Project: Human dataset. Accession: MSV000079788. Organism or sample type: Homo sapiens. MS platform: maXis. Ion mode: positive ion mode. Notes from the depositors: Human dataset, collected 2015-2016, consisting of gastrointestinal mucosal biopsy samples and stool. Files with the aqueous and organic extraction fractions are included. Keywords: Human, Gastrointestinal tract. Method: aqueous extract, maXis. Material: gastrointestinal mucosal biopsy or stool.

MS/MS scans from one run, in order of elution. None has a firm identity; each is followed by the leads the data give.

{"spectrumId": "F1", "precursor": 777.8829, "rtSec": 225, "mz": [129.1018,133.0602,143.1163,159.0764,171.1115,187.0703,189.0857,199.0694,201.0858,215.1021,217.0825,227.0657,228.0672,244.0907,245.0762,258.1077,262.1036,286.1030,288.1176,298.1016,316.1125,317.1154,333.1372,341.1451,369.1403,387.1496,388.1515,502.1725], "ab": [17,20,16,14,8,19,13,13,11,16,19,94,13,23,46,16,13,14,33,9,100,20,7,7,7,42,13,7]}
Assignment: No annotation.

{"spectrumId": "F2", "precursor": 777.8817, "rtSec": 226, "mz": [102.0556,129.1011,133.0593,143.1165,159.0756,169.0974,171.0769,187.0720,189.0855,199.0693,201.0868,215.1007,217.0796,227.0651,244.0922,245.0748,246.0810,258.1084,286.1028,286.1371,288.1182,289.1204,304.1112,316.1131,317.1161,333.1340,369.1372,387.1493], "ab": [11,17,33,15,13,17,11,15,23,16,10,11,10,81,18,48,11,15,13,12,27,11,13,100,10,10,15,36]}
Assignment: By mass alone: 159.0756 C6H11N2O3+.

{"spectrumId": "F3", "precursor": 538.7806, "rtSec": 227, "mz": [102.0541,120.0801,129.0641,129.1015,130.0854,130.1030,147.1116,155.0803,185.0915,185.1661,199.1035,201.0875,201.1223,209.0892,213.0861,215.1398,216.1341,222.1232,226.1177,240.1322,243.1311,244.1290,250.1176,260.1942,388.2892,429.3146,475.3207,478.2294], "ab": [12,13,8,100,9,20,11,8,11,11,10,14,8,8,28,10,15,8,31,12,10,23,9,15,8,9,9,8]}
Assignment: By mass alone: 147.1116 C6H15N2O2+, 102.0541 C4H8NO2+.

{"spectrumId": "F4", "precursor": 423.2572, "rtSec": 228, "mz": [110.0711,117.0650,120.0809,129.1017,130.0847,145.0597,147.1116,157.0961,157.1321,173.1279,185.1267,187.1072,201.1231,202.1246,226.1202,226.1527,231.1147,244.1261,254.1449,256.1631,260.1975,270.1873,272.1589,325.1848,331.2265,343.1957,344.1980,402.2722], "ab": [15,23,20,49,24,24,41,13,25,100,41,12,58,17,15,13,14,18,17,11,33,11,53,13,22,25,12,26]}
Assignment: By mass alone: 173.1279 C8H17N2O2+, 147.1116 C6H15N2O2+, 145.0597 C5H9N2O3+, 117.0650 C4H9N2O2+.

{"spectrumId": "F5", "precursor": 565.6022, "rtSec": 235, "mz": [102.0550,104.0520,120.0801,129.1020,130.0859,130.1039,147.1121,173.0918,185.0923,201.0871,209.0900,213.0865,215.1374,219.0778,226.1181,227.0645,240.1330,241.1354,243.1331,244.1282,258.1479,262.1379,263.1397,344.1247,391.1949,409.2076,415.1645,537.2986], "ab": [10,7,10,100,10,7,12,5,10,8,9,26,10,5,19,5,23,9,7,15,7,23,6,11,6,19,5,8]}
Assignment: By mass alone: 147.1121 C6H15N2O2+, 130.0859 C6H12NO2+, 102.0550 C4H8NO2+.

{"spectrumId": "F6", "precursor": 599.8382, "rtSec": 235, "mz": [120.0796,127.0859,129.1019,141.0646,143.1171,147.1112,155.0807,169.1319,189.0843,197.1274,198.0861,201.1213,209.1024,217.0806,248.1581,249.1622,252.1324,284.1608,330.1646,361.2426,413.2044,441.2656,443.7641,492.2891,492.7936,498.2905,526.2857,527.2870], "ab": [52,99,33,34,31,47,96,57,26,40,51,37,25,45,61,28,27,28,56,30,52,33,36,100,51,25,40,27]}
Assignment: By mass alone: 141.0646 C6H9N2O2+.

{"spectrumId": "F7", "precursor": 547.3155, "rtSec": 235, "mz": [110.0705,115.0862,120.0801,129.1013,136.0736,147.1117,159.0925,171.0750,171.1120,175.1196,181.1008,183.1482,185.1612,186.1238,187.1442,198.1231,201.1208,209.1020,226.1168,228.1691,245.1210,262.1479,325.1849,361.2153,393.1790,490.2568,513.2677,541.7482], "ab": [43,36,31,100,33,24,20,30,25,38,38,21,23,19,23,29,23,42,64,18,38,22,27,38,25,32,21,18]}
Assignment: By mass alone: 171.0750 C7H11N2O3+, 147.1117 C6H15N2O2+, 115.0862 C5H11N2O+, 110.0705 C5H8N3+.

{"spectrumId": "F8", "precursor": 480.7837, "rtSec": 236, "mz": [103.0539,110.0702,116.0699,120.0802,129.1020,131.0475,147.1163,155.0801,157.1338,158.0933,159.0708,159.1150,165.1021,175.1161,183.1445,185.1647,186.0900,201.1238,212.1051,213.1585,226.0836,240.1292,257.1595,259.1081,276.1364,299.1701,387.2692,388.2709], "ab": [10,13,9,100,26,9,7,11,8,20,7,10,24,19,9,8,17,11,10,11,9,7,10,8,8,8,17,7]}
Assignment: By mass alone: 165.1021 C9H13N2O+, 147.1163 C11H15+, 116.0699 C5H10NO2+, 110.0702 C5H8N3+, 103.0539 C8H7+.

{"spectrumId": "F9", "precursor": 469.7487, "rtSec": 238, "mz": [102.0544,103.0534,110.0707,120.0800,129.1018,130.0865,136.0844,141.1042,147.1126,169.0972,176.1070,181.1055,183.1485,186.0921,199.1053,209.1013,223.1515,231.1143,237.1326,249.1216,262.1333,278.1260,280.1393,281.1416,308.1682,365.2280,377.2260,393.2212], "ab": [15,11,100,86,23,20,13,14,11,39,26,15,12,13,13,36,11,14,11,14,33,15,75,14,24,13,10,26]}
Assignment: By mass alone: 130.0865 C6H12NO2+, 110.0707 C5H8N3+, 103.0534 C8H7+, 102.0544 C4H8NO2+.

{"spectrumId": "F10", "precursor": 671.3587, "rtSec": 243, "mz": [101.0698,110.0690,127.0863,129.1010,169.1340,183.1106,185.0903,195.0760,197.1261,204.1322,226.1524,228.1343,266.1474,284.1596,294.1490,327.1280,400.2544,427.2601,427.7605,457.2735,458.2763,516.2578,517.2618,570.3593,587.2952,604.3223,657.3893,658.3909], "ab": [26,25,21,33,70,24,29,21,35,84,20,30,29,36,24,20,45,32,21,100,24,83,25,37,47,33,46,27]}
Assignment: By mass alone: 127.0863 C6H11N2O+, 101.0698 C4H9N2O+.

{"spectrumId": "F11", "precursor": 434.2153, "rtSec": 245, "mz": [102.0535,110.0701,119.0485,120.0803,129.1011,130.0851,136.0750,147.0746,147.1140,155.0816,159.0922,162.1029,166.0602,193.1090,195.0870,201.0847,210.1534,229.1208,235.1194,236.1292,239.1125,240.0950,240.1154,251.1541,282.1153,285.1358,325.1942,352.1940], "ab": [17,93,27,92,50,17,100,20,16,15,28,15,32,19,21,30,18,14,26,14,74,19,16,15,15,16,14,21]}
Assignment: By mass alone: 110.0701 C5H8N3+.

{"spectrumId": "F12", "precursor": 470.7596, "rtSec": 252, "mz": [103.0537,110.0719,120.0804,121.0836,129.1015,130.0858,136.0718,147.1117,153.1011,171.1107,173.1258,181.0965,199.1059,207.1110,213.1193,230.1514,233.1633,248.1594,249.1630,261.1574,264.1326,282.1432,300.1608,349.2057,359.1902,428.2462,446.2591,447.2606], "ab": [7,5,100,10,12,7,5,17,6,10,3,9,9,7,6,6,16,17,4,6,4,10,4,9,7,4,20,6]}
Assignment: By mass alone: 147.1117 C6H15N2O2+, 130.0858 C6H12NO2+, 103.0537 C8H7+.

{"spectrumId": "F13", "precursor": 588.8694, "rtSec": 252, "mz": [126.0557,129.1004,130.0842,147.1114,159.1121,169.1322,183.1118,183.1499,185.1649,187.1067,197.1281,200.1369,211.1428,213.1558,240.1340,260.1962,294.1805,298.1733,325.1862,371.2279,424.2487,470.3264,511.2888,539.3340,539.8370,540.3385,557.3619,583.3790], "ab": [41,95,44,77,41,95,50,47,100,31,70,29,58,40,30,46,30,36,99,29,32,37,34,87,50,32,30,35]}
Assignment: By mass alone: 159.1121 C7H15N2O2+.

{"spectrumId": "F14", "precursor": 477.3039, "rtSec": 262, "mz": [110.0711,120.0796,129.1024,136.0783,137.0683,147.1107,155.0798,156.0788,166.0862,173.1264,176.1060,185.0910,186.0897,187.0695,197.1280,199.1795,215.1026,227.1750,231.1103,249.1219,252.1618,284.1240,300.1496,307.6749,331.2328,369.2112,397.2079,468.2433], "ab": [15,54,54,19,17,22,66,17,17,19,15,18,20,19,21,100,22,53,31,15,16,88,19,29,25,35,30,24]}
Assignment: By mass alone: 166.0862 C9H12NO2+.

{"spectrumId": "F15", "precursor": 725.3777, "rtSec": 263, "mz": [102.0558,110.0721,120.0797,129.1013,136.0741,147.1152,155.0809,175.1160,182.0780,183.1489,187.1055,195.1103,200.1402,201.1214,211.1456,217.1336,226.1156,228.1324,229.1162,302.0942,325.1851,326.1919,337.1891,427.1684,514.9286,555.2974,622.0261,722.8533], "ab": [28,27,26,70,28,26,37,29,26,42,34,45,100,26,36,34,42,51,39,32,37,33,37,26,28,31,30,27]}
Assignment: By mass alone: 155.0809 C7H11N2O2+.

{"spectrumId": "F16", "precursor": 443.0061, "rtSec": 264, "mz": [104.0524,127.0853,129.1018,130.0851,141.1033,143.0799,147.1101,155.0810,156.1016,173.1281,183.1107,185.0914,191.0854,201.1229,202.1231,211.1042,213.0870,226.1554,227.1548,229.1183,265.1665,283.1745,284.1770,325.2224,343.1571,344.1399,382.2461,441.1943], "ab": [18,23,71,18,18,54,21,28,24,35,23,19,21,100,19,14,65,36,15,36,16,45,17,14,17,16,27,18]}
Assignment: By mass alone: 156.1016 C8H14NO2+, 155.0810 C7H11N2O2+.

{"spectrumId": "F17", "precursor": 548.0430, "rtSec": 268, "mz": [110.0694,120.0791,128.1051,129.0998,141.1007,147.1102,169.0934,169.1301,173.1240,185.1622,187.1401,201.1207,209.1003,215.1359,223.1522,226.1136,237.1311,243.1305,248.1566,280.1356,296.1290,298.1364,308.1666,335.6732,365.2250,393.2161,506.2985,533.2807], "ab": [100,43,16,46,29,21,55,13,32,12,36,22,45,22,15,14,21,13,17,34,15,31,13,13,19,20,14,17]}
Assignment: No annotation.

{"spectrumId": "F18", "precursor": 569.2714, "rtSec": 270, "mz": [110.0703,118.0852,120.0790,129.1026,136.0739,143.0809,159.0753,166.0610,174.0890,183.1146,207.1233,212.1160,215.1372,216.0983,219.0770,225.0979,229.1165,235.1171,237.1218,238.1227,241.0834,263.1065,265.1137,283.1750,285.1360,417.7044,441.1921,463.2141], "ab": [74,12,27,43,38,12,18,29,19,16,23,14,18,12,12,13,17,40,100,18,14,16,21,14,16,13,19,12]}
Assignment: By mass alone: 159.0753 C6H11N2O3+, 143.0809 C6H11N2O2+, 118.0852 C5H12NO2+, 110.0703 C5H8N3+.

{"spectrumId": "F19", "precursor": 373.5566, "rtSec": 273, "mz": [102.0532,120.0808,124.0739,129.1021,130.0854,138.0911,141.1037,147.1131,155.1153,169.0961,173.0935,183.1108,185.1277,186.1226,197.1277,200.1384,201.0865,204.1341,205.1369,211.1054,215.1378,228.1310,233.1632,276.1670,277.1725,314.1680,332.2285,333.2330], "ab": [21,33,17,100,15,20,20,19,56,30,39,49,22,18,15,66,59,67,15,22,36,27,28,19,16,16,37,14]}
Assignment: By mass alone: 138.0911 C8H12NO+.
